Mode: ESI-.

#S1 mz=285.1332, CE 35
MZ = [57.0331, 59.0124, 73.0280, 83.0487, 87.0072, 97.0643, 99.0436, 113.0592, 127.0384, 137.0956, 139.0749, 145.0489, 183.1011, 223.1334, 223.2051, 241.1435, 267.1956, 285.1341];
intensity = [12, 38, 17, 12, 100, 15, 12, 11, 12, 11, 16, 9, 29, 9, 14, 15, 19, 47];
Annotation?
Ion formula probably C14H21O6-. This spectrum alone may not be enough to confirm it. Confidence 0.55. RT 114 s.
Peak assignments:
  57.0331: C3H5O-
  59.0124: C2H3O2-
  73.0280: C3H5O2-
  83.0487: C5H7O-
  87.0072: C3H3O3-
  97.0643: C6H9O-
  99.0436: C5H7O2-
  113.0592: C6H9O2-
  139.0749: C8H11O2-
  183.1011: C10H15O3-
  223.1334: C13H19O3- loss of CH2O3
  241.1435: C13H21O4- loss of CO2
  285.1341: C14H21O6- precursor

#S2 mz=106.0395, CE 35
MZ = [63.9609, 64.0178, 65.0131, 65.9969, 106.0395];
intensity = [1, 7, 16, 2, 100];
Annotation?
Formula candidates: C5H4N3-, score 0.61. If right, neutral C5H5N3, [M-H]-. If C5H4N3-: main product ions: 65.0131 C3HN2-, 64.0178 C4H2N-. RT 66 s.

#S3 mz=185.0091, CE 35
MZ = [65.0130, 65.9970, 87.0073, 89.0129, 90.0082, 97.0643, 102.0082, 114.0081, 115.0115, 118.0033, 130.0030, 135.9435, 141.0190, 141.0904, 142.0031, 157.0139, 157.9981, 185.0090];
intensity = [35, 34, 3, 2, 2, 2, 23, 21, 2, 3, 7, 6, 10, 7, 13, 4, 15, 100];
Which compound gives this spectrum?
Losses from the precursor: HCN to 157.9981, CO to 157.0139, HNCO to 142.0031, CO2 to 141.0190. Fragments with one fitting formula: 87.0073 C3H3O3-. RT 68 s.

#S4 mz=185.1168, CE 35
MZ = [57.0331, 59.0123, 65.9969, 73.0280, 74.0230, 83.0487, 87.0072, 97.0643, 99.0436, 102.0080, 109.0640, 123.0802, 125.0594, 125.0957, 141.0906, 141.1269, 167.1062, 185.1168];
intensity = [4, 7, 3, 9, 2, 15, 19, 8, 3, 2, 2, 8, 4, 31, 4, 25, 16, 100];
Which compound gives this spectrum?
Losses from the precursor: H2O to 167.1062, CO2 to 141.1269, C2H4O2 to 125.0957. Fragments with one fitting formula: 87.0072 C3H3O3-, 73.0280 C3H5O2-, 59.0123 C2H3O2-, 57.0331 C3H5O-. RT 116 s.

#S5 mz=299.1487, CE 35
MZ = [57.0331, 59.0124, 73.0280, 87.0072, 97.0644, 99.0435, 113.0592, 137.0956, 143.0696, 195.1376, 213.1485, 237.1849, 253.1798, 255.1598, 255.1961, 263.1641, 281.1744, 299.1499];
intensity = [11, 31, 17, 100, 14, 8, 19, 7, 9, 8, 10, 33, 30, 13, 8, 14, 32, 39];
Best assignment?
Fragments with one fitting formula: 87.0072 C3H3O3-, 73.0280 C3H5O2-, 59.0124 C2H3O2-, 57.0331 C3H5O-. The spectrum may be mixed. RT 107 s.

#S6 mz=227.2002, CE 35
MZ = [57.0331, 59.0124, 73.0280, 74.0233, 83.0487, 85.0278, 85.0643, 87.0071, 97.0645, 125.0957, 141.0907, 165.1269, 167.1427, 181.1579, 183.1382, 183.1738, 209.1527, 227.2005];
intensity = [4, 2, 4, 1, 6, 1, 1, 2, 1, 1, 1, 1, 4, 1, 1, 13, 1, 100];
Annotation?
Formula candidates: C14H27O2-, score 0.84. If right, neutral C14H28O2, [M-H]-. If C14H27O2-: main product ions: 183.1738 C12H23O-, 183.1382 C11H19O2-, 167.1427 C11H19O-, 165.1269 C11H17O-, 141.0907 C8H13O2-, 125.0957 C8H13O-, 97.0645 C6H9O-, 85.0643 C5H9O-, 85.0278 C4H5O2-, 83.0487 C5H7O-, 73.0280 C3H5O2-, 59.0124 C2H3O2-, 57.0331 C3H5O-. The spectrum may be mixed. RT 103 s.

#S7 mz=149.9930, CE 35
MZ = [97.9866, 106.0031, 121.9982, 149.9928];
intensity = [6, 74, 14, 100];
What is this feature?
Losses from the precursor: CO to 121.9982, CO2 to 106.0031. RT 97 s.

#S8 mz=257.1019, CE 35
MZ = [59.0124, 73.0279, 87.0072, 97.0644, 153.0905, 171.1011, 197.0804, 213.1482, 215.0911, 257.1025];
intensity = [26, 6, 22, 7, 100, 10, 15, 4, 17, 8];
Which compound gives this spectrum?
Ion formula C12H17O6-; adduct and structure open. RT 114 s.

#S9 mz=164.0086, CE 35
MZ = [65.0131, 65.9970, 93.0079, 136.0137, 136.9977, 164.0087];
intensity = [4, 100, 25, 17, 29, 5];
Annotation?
Probably not a sample metabolite as such: magnesium adduct ion, MgC5H4N2O3-. Confidence 0.56. RT 99 s.

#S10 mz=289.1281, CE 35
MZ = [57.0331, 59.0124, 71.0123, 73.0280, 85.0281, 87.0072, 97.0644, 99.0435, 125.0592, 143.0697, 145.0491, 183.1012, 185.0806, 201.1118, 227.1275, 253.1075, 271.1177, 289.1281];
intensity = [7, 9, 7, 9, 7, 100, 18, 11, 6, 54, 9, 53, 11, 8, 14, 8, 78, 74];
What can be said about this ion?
Ion formula probably C13H21O7-. This spectrum alone may not be enough to confirm it. Confidence 0.66. RT 121 s.
Peak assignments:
  57.0331: C3H5O-
  59.0124: C2H3O2-
  71.0123: C3H3O2-
  73.0280: C3H5O2-
  85.0281: C4H5O2-
  87.0072: C3H3O3-
  97.0644: C6H9O-
  99.0435: C5H7O2-
  125.0592: C7H9O2-
  145.0491: C6H9O4-
  183.1012: C10H15O3-
  185.0806: C9H13O4-
  201.1118: C10H17O4- loss of C3H4O3
  227.1275: C12H19O4- loss of CH2O3
  253.1075: C13H17O5- loss of 2 H2O
  271.1177: C13H19O6- loss of H2O
  289.1281: C13H21O7- precursor

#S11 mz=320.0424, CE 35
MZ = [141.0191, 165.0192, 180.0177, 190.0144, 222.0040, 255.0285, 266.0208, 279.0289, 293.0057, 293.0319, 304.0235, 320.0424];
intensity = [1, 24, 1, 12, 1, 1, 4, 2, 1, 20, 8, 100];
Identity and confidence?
Losses from the precursor: HCN to 293.0319. Formula candidates: C12H10ClF3N3O2-, score 0.10. RT 71 s.

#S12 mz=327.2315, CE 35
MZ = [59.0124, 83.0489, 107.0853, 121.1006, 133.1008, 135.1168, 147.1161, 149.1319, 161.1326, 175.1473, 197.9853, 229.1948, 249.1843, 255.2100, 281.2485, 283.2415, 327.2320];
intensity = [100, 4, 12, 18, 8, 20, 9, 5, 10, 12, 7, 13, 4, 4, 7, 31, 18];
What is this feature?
A weak lead: FA 22:6, C22H32O2, [M-H]-. Confidence 0.51. RT 94 s.
Peak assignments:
  59.0124: C2H3O2-
  83.0489: C5H7O-
  107.0853: C8H11-
  121.1006: C9H13-
  133.1008: C10H13-
  135.1168: C10H15-
  161.1326: C12H17-
  229.1948: C17H25- loss of C5H6O2
  249.1843: C16H25O2- loss of C6H6
  255.2100: C19H27- loss of C3H4O2
  283.2415: C21H31- loss of CO2
  327.2320: C22H31O2- precursor

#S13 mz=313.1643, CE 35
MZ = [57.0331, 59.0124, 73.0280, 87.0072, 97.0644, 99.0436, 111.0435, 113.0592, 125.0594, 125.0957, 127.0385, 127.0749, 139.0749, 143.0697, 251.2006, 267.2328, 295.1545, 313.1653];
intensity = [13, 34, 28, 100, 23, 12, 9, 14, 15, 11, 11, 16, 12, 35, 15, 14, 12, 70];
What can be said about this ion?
Fragments with one fitting formula: 87.0072 C3H3O3-, 73.0280 C3H5O2-, 59.0124 C2H3O2-, 57.0331 C3H5O-. The spectrum may be mixed. RT 108 s.

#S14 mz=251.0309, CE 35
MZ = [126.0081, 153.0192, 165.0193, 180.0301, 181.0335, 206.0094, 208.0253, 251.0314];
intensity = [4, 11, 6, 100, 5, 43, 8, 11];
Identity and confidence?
Losses from the precursor: CH3NO to 206.0094. Formula candidates: C10H7N2O6-, score 0.80. If C10H7N2O6-: main product ions: 208.0253 C9H6NO5-, 180.0301 C8H6NO4-, 165.0193 C8H5O4-, 153.0192 C7H5O4-. RT 66 s.

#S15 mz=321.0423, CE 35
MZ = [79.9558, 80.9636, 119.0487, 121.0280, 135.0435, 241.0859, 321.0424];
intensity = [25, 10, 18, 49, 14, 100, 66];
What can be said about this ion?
[M-H]- of C15H14O6S; a weak lead is O=S(=O)(O)Oc1ccc(C2COc3cc(O)ccc3C2)cc1 or something close to it. Confidence 0.52. RT 111 s.
Peak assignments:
  80.9636: HO3S-
  119.0487: C8H7O-
  121.0280: C7H5O2-
  241.0859: C15H13O3- loss of SO3
  321.0424: C15H13O6S- precursor
Chance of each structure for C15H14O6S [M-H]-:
  O=S(=O)(O)Oc1ccc(C2COc3cc(O)ccc3C2)cc1: 0.29
  O=S(=O)(O)Oc1ccc(C2CCc3ccc(O)cc3O2)cc1 (in silico): 0.03
  none of these: 0.68

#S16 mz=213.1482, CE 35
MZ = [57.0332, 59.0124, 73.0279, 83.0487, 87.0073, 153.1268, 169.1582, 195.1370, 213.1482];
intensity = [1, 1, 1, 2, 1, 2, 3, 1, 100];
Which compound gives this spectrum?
Losses from the precursor: H2O to 195.1370, CO2 to 169.1582, C2H4O2 to 153.1268. Fragments with one fitting formula: 87.0073 C3H3O3-, 73.0279 C3H5O2-, 59.0124 C2H3O2-, 57.0332 C3H5O-. RT 106 s.

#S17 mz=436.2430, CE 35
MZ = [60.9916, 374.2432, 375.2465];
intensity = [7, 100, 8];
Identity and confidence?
Formula candidates: C22H34N3O6-, score 0.14. RT 101 s.

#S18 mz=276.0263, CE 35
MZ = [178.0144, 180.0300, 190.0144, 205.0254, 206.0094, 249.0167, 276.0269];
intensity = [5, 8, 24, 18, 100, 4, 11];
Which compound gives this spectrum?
Formula candidates: C9H11NO7P-, score 0.81. If right, neutral C9H12NO7P, [M-H]-. If C9H11NO7P-: main product ions: 249.0167 C8H10O7P-, 205.0254 C7H10O5P-, 180.0300 C8H6NO4-. RT 72 s.

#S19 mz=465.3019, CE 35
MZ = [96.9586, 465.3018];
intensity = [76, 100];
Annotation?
Ion formula probably C27H45O4S-. Confidence 0.54. RT 92 s.
Peak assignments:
  96.9586: HO4S-
  465.3018: C27H45O4S- precursor
Chance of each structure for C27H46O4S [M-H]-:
  cholesterol sulfate, CC(C)CCCC(C)C1CCC2C3CC=C4CC(OS(=O)(=O)O)CCC4(C)C3CCC12C: 0.38
  none of these: 0.62

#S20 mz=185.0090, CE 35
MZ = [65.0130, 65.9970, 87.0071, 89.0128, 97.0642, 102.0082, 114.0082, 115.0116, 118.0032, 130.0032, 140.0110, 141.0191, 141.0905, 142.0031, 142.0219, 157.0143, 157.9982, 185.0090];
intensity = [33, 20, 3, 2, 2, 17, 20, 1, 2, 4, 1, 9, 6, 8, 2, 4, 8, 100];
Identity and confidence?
Losses from the precursor: HCN to 157.9982, CO to 157.0143, HNCO to 142.0031, CO2 to 141.0191. Fragments with one fitting formula: 87.0071 C3H3O3-. RT 92 s.

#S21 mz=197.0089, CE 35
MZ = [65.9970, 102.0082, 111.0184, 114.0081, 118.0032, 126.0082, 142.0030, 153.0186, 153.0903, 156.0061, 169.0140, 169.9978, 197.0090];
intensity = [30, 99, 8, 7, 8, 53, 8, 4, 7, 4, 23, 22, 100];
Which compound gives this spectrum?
Losses from the precursor: HCN to 169.9978, CO to 169.0140. Fragments with one fitting formula: 111.0184 C4H3N2O2-. RT 77 s.

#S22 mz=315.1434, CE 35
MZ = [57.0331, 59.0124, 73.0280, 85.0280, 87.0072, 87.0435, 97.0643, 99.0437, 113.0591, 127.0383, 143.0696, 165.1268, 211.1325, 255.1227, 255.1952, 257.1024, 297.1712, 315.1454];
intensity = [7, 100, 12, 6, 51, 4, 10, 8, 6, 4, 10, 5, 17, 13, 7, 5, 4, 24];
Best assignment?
Ion formula probably C15H23O7-. Confidence 0.69. RT 116 s.
Peak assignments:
  57.0331: C3H5O-
  59.0124: C2H3O2-
  73.0280: C3H5O2-
  85.0280: C4H5O2-
  87.0072: C3H3O3-
  87.0435: C4H7O2-
  97.0643: C6H9O-
  99.0437: C5H7O2-
  211.1325: C12H19O3-
  255.1227: C13H19O5- loss of C2H4O2
  257.1024: C12H17O6- loss of C3H6O
  315.1454: C15H23O7- precursor

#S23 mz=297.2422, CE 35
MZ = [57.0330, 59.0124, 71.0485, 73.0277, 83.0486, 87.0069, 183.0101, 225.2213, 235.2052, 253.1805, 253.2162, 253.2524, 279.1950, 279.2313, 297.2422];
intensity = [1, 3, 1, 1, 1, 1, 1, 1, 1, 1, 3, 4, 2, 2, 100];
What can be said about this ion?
Ion formula probably C18H33O3-. This spectrum alone may not be enough to confirm it. Confidence 0.73. RT 99 s.
Peak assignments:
  57.0330: C3H5O-
  59.0124: C2H3O2-
  71.0485: C4H7O-
  83.0486: C5H7O-
  225.2213: C15H29O- loss of C3H4O2
  235.2052: C16H27O- loss of C2H6O2
  253.1805: C15H25O3- loss of C3H8
  253.2162: C16H29O2- loss of C2H4O
  253.2524: C17H33O- loss of CO2
  279.2313: C18H31O2- loss of H2O
  297.2422: C18H33O3- precursor

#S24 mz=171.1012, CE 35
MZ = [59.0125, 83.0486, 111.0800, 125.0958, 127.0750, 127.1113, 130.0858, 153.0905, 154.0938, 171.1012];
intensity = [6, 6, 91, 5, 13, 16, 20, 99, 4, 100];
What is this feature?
Ion formula probably C9H15O3-. Confidence 0.84. RT 119 s.
Peak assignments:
  59.0125: C2H3O2-
  83.0486: C5H7O- loss of C4H8O2
  111.0800: C7H11O- loss of C2H4O2
  125.0958: C8H13O- loss of CH2O2
  127.0750: C7H11O2- loss of C2H4O
  127.1113: C8H15O- loss of CO2
  171.1012: C9H15O3- precursor

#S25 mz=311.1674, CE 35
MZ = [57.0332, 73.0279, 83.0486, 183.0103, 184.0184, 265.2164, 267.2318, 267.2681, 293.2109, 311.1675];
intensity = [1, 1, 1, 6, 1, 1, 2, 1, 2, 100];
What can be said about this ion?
Fragments with one fitting formula: 73.0279 C3H5O2-, 57.0332 C3H5O-. Formula candidates: C20H23O3-, score 0.40. RT 96 s.
